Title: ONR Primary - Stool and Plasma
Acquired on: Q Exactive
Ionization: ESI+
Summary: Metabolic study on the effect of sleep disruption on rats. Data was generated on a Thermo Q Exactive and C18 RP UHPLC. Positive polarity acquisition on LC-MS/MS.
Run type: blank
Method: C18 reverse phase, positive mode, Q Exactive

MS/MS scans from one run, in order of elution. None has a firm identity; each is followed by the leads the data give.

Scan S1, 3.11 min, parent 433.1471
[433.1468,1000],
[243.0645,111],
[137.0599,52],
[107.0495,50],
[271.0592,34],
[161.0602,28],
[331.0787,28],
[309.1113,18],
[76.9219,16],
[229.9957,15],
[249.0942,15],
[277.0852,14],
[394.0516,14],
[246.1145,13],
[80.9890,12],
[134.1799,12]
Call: Tentative composition C20H26NaO9+.

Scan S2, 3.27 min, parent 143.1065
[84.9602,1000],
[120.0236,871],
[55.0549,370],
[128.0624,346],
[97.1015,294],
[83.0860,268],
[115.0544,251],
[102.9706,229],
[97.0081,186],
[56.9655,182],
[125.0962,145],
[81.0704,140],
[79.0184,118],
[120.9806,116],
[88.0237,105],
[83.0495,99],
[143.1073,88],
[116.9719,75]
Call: Likely formula C8H14O2 ([M+H]+, ion C8H15O2+). Much of the strong signal is not assigned to this ion.

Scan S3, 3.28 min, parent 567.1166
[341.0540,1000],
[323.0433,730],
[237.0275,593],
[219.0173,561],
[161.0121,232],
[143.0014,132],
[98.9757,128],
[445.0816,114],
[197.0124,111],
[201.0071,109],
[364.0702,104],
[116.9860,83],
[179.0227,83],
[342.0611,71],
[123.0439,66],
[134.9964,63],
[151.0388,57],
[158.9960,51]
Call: By mass alone: 151.0388 C8H7O3+, 123.0439 C7H7O2+.

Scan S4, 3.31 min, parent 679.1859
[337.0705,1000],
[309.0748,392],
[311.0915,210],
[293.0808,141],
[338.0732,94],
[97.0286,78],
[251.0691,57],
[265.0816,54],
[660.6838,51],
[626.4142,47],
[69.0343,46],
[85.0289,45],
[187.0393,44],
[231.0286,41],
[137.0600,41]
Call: Tentative composition C31H35O17+. (p = 0.65).
Peaks: 69.0343: C4H5O+; 85.0289: C4H5O2+; 97.0286: C5H5O2+; 137.0600: C8H9O2+; 187.0393: C11H7O3+; 231.0286: C12H7O5+; 293.0808: C18H13O4+; 311.0915: C18H15O5+; 337.0705: C19H13O6+

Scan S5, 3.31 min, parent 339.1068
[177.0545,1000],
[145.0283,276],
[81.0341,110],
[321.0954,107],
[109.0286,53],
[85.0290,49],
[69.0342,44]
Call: Tentatively HY-N2723, COc1cc(C=CC(=O)OCC2OC(O)C(O)C(O)C2O)ccc1O or a related isomer (C16H20O9, [M+H-H2O]+). Class: Cinnamic acids and derivatives. (p = 0.51).
Peaks: 69.0342: C4H5O+; 81.0341: C5H5O+; 85.0290: C4H5O2+; 109.0286: C6H5O2+; 145.0283: C9H5O2+; 177.0545: C10H9O3+
Possible structures for C16H20O9 [M+H-H2O]+ (probability): 16% HY-N2723, COc1cc(C=CC(=O)OCC2OC(O)C(O)C(O)C2O)ccc1O; 14% Feruloyl Hexoside, COc1cc(C=CC(=O)OC2OC(CO)C(O)C(O)C2O)ccc1O; 70% not listed

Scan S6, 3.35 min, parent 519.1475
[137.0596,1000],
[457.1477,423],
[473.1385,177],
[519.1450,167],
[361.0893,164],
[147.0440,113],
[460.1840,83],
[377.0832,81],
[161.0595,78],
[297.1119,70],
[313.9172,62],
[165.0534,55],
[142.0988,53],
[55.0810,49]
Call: Tentative composition C23H28NaO12+. (p = 0.84).
Peaks: 137.0596: C8H9O2+; 147.0440: C9H7O2+; 161.0595: C10H9O2+; 165.0534: C7H10NaO3+; 297.1119: C18H17O4+; 361.0893: C16H18NaO8+; 457.1477: C22H26NaO9+ (CH2O3 lost); 519.1450: precursor

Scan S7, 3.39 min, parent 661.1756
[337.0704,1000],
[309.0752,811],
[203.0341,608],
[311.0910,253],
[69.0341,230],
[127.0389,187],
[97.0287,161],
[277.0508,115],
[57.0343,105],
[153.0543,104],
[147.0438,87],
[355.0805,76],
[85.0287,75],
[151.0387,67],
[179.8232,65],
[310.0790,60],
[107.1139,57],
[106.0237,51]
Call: Tentative composition C31H33O16+. (p = 0.74).
Peaks: 57.0343: C3H5O+; 69.0341: C4H5O+; 85.0287: C4H5O2+; 97.0287: C5H5O2+; 127.0389: C6H7O3+; 147.0438: C9H7O2+; 151.0387: C8H7O3+; 153.0543: C8H9O3+; 203.0341: C11H7O4+; 277.0508: C17H9O4+; 309.0752: C18H13O5+; 311.0910: C18H15O5+; 337.0704: C19H13O6+

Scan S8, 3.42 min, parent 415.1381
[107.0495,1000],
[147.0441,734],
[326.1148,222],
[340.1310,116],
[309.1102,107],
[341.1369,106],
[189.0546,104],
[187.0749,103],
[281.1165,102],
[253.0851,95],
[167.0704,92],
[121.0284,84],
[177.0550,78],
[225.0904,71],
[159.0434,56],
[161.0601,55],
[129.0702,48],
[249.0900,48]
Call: Tentative composition C22H23O8+. A better scan would help confirm this. (p = 0.79).
Peaks: 107.0495: C7H7O+; 121.0284: C7H5O2+; 129.0702: C10H9+; 147.0441: C9H7O2+; 159.0434: C10H7O2+; 161.0601: C10H9O2+; 167.0704: C9H11O3+; 177.0550: C10H9O3+; 187.0749: C12H11O2+; 189.0546: C11H9O3+; 225.0904: C15H13O2+; 326.1148: C19H18O5+•; 340.1310: C20H20O5+•
Possible structures (probability): 14% COc1cc(C=C(C=O)C(C=O)=Cc2cc(OC)c(O)c(OC)c2)cc(OC)c1O as [M+H]+; 5% C=C(C(=O)c1cc(OC)c(O)c(OC)c1)C(CO)C(=O)c1cc(OC)c(O)c(OC)c1 as [M+H-H2O]+; 3% COc1cc(C2OC(=O)C3C(c4cc(OC)c(O)c(OC)c4)OCC23)cc(OC)c1O as [M+H-H2O]+ (in silico); 78% not listed

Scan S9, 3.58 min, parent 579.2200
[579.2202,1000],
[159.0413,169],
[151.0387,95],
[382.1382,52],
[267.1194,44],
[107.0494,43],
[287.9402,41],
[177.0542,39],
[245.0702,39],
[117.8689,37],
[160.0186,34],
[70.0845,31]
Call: By mass alone: 151.0387 C8H7O3+, 107.0494 C7H7O+.

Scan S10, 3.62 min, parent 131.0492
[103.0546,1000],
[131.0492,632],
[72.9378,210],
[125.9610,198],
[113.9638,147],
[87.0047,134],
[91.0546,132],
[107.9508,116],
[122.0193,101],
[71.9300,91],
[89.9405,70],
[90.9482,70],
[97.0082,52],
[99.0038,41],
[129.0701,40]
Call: Likely formula C9H6O ([M+H]+, ion C9H7O+). (p = 0.81).
Peaks: 103.0546: C8H7+ (CO lost); 131.0492: precursor

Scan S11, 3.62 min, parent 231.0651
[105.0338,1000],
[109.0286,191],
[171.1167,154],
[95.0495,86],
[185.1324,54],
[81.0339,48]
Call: Likely formula C13H10O4 ([M+H]+, ion C13H11O4+). (p = 0.70).
Peaks: 81.0339: C5H5O+; 95.0495: C6H7O+; 105.0338: C7H5O+; 109.0286: C6H5O2+
Possible structures for C13H10O4 [M+H]+ (probability): 6% (4-oxopyran-2-yl)methyl benzoate, O=C(OCc1cc(=O)cco1)c1ccccc1; 5% (5-formylfuran-2-yl)methyl benzoate, O=Cc1ccc(COC(=O)c2ccccc2)o1; 89% not listed

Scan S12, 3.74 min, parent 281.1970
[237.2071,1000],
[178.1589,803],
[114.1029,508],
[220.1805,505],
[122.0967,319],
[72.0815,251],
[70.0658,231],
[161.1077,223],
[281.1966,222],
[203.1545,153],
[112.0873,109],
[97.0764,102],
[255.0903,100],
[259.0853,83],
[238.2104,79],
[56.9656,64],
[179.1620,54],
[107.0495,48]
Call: Tentative composition C14H25N4O2+. (p = 0.53).
Peaks: 70.0658: C4H8N+; 72.0815: C4H10N+; 97.0764: C5H9N2+; 107.0495: C7H7O+; 112.0873: C5H10N3+; 114.1029: C5H12N3+; 122.0967: C8H12N+; 161.1077: C10H13N2+; 178.1589: C12H20N+; 203.1545: C13H19N2+ (CH6N2O2 lost); 220.1805: C13H22N3+ (CH3NO2 lost); 237.2071: C13H25N4+ (CO2 lost); 281.1966: precursor

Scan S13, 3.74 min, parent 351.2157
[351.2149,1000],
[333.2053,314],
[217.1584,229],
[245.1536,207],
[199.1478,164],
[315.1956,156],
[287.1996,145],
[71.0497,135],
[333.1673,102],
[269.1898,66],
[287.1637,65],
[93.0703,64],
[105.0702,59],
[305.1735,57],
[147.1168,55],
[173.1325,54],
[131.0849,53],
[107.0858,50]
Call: Mass differences fit H2O to 333.2053, 2 H2O to 315.1956, C2H6O to 305.1735, CH2O2 + H2O to 287.1996. By mass alone: 173.1325 C13H17+, 147.1168 C11H15+, 107.0858 C8H11+, 105.0702 C8H9+, 93.0703 C7H9+, 71.0497 C4H7O+.

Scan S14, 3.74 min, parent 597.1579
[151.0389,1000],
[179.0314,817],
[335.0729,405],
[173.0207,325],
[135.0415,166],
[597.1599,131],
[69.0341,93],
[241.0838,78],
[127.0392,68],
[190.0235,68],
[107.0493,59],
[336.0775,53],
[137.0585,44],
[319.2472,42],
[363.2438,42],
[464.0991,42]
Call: Tentative composition C28H30NaO13+. (p = 0.74).
Peaks: 69.0341: C4H5O+; 107.0493: C7H7O+; 127.0392: C6H7O3+; 135.0415: C6H8NaO2+; 151.0389: C8H7O3+; 173.0207: C8H6NaO3+; 179.0314: C7H8NaO4+; 241.0838: C13H14NaO3+; 597.1599: precursor

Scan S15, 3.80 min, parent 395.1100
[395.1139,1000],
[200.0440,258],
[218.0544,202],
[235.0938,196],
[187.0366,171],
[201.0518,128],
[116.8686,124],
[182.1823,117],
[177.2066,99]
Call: Likely formula C20H20O7 ([M+Na]+, ion C20H20NaO7+). (p = 0.89).
Peaks: 187.0366: C9H8NaO3+; 200.0440: C10H9NaO3+•; 201.0518: C10H10NaO3+; 218.0544: C10H11NaO4+•; 395.1139: precursor

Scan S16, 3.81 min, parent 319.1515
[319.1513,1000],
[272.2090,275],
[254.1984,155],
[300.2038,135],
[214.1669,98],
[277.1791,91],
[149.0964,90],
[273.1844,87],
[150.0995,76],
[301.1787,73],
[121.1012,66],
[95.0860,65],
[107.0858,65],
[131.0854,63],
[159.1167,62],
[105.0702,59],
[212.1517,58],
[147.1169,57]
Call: The ion is C16H24NaO5+. Another ion of the same compound would help confirm this.

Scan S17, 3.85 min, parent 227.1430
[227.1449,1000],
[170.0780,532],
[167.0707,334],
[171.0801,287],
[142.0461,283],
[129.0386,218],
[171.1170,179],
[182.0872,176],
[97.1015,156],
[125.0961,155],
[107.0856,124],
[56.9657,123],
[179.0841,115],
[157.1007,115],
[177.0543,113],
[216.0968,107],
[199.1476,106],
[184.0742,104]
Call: The ion is C16H19O+. A better scan would help confirm this.

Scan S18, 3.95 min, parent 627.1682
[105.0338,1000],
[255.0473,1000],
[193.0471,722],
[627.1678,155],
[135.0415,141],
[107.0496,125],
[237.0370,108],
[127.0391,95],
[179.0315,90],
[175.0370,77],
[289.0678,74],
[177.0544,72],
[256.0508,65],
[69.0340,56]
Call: Tentative composition C29H32NaO14+. (p = 0.53).
Peaks: 69.0340: C4H5O+; 105.0338: C7H5O+; 107.0496: C7H7O+; 127.0391: C6H7O3+; 135.0415: C6H8NaO2+; 175.0370: C8H8NaO3+; 177.0544: C10H9O3+; 179.0315: C7H8NaO4+; 193.0471: C8H10NaO4+; 237.0370: C9H10NaO6+; 255.0473: C9H12NaO7+; 289.0678: C13H14NaO6+; 627.1678: precursor

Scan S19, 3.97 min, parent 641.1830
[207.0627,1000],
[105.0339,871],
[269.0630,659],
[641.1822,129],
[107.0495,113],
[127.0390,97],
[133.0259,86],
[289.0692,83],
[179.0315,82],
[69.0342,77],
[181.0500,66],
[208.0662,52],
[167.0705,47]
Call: Ranked ion formulas (unconfirmed): C30H34NaO14+ 0.18. By mass alone: 127.0390 C6H7O3+, 107.0495 C7H7O+.

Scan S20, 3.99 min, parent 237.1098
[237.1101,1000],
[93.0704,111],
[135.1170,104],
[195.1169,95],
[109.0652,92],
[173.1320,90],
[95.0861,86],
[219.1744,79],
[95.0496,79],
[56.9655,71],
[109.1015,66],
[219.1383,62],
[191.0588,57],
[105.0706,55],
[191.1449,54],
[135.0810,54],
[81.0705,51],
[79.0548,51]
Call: Tentative composition C11H18NaO4+. The call may need more than this one scan. (p = 0.68).
Peaks: 79.0548: C6H7+; 81.0705: C6H9+; 93.0704: C7H9+; 95.0496: C6H7O+; 95.0861: C7H11+; 105.0706: C8H9+; 109.0652: C7H9O+; 109.1015: C8H13+; 135.0810: C9H11O+; 135.1170: C10H15+; 237.1101: precursor

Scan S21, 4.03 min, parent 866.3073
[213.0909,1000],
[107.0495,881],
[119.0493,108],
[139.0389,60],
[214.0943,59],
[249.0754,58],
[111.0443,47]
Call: By mass alone: 139.0389 C7H7O3+, 107.0495 C7H7O+.

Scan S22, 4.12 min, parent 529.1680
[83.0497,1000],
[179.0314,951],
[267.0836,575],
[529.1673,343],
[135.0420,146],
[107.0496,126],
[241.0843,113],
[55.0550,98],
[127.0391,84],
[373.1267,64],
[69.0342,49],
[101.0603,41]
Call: Tentative composition C25H30NaO11+. (p = 0.74).
Peaks: 55.0550: C4H7+; 69.0342: C4H5O+; 83.0497: C5H7O+; 101.0603: C5H9O2+; 107.0496: C7H7O+; 127.0391: C6H7O3+; 135.0420: C6H8NaO2+; 179.0314: C7H8NaO4+; 241.0843: C13H14NaO3+; 267.0836: C11H16NaO6+; 373.1267: C18H22NaO7+; 529.1673: precursor

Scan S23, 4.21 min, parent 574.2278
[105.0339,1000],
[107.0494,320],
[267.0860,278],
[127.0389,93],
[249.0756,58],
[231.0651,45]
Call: Likely formula C29H32O11 ([M+NH4]+, ion C29H36NO11+). (p = 0.87).
Peaks: 105.0339: C7H5O+; 107.0494: C7H7O+; 127.0389: C6H7O3+; 231.0651: C13H11O4+; 249.0756: C13H13O5+; 267.0860: C13H15O6+

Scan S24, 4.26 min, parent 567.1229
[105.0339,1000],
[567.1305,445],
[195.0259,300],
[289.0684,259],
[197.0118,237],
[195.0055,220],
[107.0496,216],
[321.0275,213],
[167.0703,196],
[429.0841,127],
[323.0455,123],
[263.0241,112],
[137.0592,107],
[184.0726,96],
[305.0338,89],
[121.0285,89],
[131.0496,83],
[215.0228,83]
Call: By mass alone: 107.0496 C7H7O+.

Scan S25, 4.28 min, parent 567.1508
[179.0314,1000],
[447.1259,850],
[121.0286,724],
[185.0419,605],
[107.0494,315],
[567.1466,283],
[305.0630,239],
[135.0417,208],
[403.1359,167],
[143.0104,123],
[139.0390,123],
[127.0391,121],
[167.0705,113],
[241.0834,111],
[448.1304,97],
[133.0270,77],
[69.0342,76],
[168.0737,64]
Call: By mass alone: 139.0390 C7H7O3+, 127.0391 C6H7O3+, 107.0494 C7H7O+.
